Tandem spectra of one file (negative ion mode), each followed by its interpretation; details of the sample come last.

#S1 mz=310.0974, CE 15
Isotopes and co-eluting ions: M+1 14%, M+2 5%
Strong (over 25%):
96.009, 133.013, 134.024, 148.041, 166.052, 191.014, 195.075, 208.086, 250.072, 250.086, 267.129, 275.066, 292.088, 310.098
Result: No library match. Formula: undetermined. Neutral losses: H2O to 292.088. RT 104 s.

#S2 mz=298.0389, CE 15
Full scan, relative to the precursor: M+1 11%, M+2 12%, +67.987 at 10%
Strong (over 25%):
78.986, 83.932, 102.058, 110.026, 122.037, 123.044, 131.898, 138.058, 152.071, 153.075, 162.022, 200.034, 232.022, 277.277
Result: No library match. Formula: undetermined. RT 85 s.

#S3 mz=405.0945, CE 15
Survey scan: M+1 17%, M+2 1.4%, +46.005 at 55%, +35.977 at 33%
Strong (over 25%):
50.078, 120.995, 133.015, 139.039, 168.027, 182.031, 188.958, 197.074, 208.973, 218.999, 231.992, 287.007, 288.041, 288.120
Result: Best ion formula, uncertain: C21H18NaO7-. Another ion of the same compound would help confirm this. Some main peaks are unassigned, so the spectrum may be mixed. RT 101 s.

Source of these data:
Acquired on: Waters SYNAPT G2-S
